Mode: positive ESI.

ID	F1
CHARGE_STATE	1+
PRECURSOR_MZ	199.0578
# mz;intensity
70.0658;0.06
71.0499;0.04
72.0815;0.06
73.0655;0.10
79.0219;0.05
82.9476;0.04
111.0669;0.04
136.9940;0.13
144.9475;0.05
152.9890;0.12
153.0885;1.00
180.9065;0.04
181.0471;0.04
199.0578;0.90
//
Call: The ion is C7H12NaO5+. This ion alone may not settle the call. Much of the strong signal is not assigned to this ion. tR 2.0 min.

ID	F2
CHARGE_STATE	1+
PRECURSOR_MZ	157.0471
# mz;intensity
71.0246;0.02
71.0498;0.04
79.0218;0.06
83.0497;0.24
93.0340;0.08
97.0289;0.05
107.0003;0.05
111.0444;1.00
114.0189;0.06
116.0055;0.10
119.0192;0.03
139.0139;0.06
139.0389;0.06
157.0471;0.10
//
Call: By mass alone: 114.0189 C4H4NO3+. No confident formula. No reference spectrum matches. tR 2.2 min.

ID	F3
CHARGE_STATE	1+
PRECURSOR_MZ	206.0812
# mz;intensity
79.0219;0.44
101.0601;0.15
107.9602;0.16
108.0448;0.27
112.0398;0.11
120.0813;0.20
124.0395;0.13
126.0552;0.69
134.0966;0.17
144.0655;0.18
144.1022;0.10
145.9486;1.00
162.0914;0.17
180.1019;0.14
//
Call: Best ion formula, uncertain: C11H12NO3+. This ion alone may not settle the call. tR 1.9 min.

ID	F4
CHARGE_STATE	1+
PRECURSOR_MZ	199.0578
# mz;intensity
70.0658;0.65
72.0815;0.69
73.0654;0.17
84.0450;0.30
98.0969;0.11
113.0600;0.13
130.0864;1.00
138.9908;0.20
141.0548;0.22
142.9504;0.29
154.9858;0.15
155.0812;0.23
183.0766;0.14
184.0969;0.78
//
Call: By mass alone: 113.0600 C6H9O2+. No confident formula. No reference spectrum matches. tR 2.3 min.

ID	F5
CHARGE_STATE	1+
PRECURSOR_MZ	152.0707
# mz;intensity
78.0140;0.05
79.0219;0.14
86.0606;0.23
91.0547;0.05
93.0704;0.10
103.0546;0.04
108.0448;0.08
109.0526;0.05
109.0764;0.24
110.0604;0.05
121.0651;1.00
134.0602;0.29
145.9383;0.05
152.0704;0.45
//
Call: The ion is C8H10NO2+. tR 1.8 min.

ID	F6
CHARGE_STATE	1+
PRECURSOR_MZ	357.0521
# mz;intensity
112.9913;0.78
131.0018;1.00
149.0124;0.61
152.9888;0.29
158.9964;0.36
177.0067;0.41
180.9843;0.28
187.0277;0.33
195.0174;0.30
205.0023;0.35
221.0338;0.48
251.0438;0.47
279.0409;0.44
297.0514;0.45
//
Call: Reads as metal adduct ion. Confidence 0.56. tR 1.9 min.

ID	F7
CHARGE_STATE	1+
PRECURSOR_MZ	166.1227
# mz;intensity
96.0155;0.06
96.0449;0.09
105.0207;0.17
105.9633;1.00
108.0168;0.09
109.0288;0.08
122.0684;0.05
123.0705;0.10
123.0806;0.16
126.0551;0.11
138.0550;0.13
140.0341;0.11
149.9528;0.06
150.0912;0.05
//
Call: Best ion formula, uncertain: C10H16NO+. Much of the strong signal is not assigned to this ion. tR 2.1 min.

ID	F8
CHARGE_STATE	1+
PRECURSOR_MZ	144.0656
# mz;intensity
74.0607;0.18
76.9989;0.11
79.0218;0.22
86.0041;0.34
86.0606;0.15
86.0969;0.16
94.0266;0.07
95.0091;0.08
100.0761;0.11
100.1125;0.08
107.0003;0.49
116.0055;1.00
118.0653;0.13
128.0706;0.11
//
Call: The ion is C6H10NO3+. A better scan would help confirm this. Much of the strong signal is not assigned to this ion. tR 1.8 min.

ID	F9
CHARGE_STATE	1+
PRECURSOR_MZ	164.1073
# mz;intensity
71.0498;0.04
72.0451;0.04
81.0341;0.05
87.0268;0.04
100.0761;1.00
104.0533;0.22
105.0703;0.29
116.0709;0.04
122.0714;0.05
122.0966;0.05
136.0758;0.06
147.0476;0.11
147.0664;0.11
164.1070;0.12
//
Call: Tentative formulas, best first: C10H14NO+, score 0.53. Top candidate: [M+H]+ of C10H13NO. Under C10H14NO+: assigned ions: 136.0758 C8H10NO+, 122.0966 C8H12N+, 105.0703 C8H9+, 100.0761 C5H10NO+, 81.0341 C5H5O+, 72.0451 C3H6NO+, 71.0498 C4H7O+. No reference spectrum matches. tR 2.3 min.

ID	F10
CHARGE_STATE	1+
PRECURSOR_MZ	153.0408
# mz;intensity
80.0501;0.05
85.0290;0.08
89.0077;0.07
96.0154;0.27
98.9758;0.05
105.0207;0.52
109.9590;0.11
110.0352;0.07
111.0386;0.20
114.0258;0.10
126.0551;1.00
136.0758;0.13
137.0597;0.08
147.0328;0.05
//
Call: C5H5N4O2+; most likely C5H4N4O2 as [M+H]+. No structure assigned. Much of the strong signal is not assigned to this ion. tR 2.3 min.

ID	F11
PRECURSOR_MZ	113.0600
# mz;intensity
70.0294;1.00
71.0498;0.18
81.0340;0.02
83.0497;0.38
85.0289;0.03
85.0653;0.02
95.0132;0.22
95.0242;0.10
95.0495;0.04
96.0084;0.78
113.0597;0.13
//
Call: The ion is C6H9O2+. May be an in-source fragment. tR 2.1 min.

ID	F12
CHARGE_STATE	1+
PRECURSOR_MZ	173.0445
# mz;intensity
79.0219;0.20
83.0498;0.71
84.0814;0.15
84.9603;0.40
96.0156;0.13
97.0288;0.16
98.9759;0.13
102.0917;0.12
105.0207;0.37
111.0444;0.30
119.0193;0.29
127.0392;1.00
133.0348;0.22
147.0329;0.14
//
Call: Losses from the precursor: CH2O2 to 127.0392. By mass alone: 127.0392 C6H7O3+, 111.0444 C6H7O2+, 97.0288 C5H5O2+, 83.0498 C5H7O+. No confident formula. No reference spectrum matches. tR 2.2 min.

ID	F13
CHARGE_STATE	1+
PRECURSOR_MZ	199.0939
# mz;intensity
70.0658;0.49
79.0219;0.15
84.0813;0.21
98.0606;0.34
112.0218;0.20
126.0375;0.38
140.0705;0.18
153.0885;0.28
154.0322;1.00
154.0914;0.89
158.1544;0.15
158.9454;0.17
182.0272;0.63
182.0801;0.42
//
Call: Best ion formula, uncertain: C6H11N6O2+. A better scan would help confirm this. Much of the strong signal is not assigned to this ion. tR 1.9 min.

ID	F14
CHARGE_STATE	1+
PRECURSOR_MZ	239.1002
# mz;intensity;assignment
83.0133;0.23;C4H3O2+
86.0970;0.34;C5H12N+
110.0605;0.10;C6H8NO+
118.0654;0.10;C8H8N+
120.0810;0.70;C8H10N+
131.0162;0.23;
164.0706;1.00;C9H10NO2+ loss of H6NNaO2
166.0688;0.11;
180.0237;0.19;
180.0635;0.09;C7H11NNaO3+ loss of C2H5NO
181.0667;0.20;
192.0656;0.10;
212.0740;0.27;
222.0761;0.11;
//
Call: C9H16N2NaO4+; most likely C9H16N2O4 as [M+Na]+. No structure assigned. A better scan would help confirm this. Confidence 0.70. tR 1.8 min.
Chance of each structure for C9H16N2O4 [M+Na]+: 8% 2,5-Bis(acetylamino)pentanoic acid, CC(=O)NCCCC(NC(C)=O)C(=O)O; 7% CC(CC(N)=O)N1CC(O)CC1C(=O)O; 85% not listed

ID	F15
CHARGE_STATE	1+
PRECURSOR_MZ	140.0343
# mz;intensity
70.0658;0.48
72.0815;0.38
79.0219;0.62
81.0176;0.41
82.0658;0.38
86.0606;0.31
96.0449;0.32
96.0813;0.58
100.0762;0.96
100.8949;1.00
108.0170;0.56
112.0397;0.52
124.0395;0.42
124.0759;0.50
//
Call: Best ion formula, uncertain: C6H6NO3+. Much of the strong signal is not assigned to this ion. tR 1.9 min.

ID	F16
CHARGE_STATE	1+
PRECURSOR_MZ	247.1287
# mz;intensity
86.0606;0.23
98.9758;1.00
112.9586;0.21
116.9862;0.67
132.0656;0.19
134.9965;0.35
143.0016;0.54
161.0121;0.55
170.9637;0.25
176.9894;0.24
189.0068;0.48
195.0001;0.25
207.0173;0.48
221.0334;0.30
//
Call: Best ion formula, uncertain: C10H19N2O5+. A better scan would help confirm this. Much of the strong signal is not assigned to this ion. tR 1.8 min.

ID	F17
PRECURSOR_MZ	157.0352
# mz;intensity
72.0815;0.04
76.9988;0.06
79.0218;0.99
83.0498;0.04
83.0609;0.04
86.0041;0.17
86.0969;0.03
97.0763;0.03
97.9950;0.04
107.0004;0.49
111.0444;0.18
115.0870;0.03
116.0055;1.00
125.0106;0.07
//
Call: Best ion formula, uncertain: C4H13O2S2+. This spectrum alone may not be enough to confirm it. Much of the strong signal is not assigned to this ion. tR 1.8 min.

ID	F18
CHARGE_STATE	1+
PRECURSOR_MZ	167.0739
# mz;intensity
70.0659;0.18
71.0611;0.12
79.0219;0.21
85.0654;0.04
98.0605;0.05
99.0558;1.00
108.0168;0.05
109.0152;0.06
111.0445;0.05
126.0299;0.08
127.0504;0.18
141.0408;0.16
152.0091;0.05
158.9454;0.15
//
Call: No confident formula. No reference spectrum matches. tR 1.8 min.

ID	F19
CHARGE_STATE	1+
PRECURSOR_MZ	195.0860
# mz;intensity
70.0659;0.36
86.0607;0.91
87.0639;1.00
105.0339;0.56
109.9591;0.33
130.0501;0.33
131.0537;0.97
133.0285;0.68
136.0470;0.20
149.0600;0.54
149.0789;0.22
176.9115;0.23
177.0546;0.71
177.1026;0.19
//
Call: By mass alone: 130.0501 C5H8NO3+, 86.0607 C4H8NO+. No confident formula. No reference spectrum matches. tR 2.1 min.

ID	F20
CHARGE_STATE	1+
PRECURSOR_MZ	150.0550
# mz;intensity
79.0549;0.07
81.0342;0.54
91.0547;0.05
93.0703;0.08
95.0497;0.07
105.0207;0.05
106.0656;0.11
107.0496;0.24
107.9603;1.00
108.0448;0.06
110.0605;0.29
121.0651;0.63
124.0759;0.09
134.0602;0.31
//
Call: C8H8NO2+; most likely C8H7NO2 as [M+H]+. No structure assigned. Much of the strong signal is not assigned to this ion. tR 2.3 min.

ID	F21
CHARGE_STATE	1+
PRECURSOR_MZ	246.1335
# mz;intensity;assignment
70.0659;0.33;C4H8N+
97.0289;0.36;C5H5O2+
98.0605;0.36;C5H8NO+
101.0601;0.61;C5H9O2+
105.0206;0.41;
113.0349;0.60;
114.0383;0.43;
117.0549;0.42;C5H9O3+
130.0864;0.72;C6H12NO2+
176.9524;0.51;
178.9681;1.00;
200.1281;0.49;C10H18NO3+ loss of CH2O2
201.9838;0.49;
246.1334;0.52;C11H20NO5+ (precursor)
//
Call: Best ion formula, uncertain: C11H20NO5+. Confidence 0.63. tR 2.2 min.

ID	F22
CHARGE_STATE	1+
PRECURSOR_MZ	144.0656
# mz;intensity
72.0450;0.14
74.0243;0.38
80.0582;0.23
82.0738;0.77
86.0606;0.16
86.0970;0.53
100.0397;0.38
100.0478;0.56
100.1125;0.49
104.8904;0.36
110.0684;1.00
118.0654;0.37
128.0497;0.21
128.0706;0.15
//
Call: C6H10NO3+; most likely C6H9NO3 as [M+H]+. No structure assigned. Much of the strong signal is not assigned to this ion. tR 2.3 min.

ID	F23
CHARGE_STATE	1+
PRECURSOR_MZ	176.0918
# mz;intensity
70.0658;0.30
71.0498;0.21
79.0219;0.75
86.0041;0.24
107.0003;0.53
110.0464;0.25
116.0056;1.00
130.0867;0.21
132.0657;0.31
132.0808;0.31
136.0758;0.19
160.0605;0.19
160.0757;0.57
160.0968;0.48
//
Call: C7H14NO4+; most likely C7H13NO4 as [M+H]+. No structure assigned. Much of the strong signal is not assigned to this ion. tR 1.8 min.

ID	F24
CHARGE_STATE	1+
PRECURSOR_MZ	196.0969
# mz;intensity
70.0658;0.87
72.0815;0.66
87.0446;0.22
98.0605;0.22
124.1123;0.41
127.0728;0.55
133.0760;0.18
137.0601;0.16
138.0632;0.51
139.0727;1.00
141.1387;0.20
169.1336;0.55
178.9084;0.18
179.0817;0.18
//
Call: The ion is C10H14NO3+. A better scan would help confirm this. Much of the strong signal is not assigned to this ion. tR 1.9 min.

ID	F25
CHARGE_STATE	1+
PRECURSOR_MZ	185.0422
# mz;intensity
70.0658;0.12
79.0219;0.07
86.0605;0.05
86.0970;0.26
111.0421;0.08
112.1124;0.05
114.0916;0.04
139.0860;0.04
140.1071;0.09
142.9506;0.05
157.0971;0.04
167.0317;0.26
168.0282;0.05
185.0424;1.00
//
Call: Losses from the precursor: H2O to 167.0317, C2H2O3 to 111.0421. No confident formula. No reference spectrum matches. tR 2.0 min.

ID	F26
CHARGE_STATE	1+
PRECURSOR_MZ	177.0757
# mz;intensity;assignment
79.0549;0.27;C6H7+ loss of CH6O5
81.0705;0.09;C6H9+ loss of CH4O5
83.0134;0.17;C4H3O2+ loss of C3H10O3
93.0705;0.08;
97.0289;0.93;C5H5O2+ loss of C2H8O3
97.0653;0.23;C6H9O+ loss of CH4O4
100.8948;0.11;
105.0703;0.07;
115.0393;1.00;C5H7O3+ loss of C2H6O2
119.0163;0.07;
125.0236;0.13;C6H5O3+ loss of CH8O2
137.0599;0.07;
161.0618;0.13;
163.8847;0.28;
//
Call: C7H13O5+; most likely C7H12O5 as [M+H]+. No structure assigned. Confidence 0.81. tR 2.4 min.
Chance of each structure for C7H12O5 [M+H]+: 10% CC1OC2OC(CO)C(O)C2O1; 5% 2-hydroxyethyl 3,4-dihydroxy-2-methylidenebutanoate, C=C(C(=O)OCCO)C(O)CO; 85% not listed

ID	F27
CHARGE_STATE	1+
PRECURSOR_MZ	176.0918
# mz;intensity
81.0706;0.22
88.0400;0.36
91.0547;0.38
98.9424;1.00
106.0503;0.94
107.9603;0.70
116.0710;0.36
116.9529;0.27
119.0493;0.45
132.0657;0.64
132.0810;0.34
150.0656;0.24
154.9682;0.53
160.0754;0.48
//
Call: C7H14NO4+; most likely C7H13NO4 as [M+H]+. No structure assigned. Much of the strong signal is not assigned to this ion. tR 2.3 min.

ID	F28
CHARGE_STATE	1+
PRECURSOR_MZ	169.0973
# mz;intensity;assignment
70.0658;0.71;C4H8N+ loss of C4H5NO2
95.0497;0.12;C6H7O+ loss of C2H6N2O
97.0051;0.12;
98.0605;0.20;C5H8NO+ loss of C3H5NO
99.0558;0.14;C4H7N2O+ loss of C4H6O
109.0764;0.32;C6H9N2+ loss of C2H4O2
111.0444;0.30;C6H7O2+ loss of C2H6N2
123.0443;0.14;C7H7O2+ loss of CH6N2
126.0270;0.16;
141.0402;0.14;
141.1023;0.10;C7H13N2O+ loss of CO
151.0392;0.10;
151.0864;0.38;C8H11N2O+ loss of H2O
169.0971;1.00;C8H13N2O2+ (precursor)
//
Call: C8H13N2O2+; most likely C8H12N2O2 as [M+H]+. No structure assigned. Confidence 0.82. tR 2.3 min.
Chance of each structure for C8H12N2O2 [M+H]+: 20% Cyclo(-Ala-Pro), CC1N=C(O)C2CCCN2C1=O; 80% not listed

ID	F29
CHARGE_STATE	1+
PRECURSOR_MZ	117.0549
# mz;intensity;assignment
71.0135;1.00;C3H3O2+ loss of C2H6O
71.0498;0.84;C4H7O+ loss of CH2O2
73.0291;0.50;C3H5O2+ loss of C2H4O
74.0606;0.01;
75.0448;0.02;
75.0640;0.01;
81.0341;0.06;C5H5O+ loss of 2 H2O
85.0290;0.46;C4H5O2+ loss of CH4O
86.0041;0.03;
89.0239;0.15;C3H5O3+ loss of C2H4
91.0395;0.01;
99.0445;0.62;C5H7O2+ loss of H2O
103.0394;0.01;
117.0549;0.85;C5H9O3+ (precursor)
//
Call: C5H9O3+; most likely C5H8O3 as [M+H]+. No structure assigned. Confidence 0.74. tR 2.0 min.

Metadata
Organism listed for the study: Streptomyces
Instrument: Q Exactive
Study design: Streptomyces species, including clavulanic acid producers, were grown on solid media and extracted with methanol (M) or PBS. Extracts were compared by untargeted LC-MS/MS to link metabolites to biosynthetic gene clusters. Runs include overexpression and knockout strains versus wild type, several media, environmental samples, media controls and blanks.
Genotype: wild type
Extract: methanol
Title: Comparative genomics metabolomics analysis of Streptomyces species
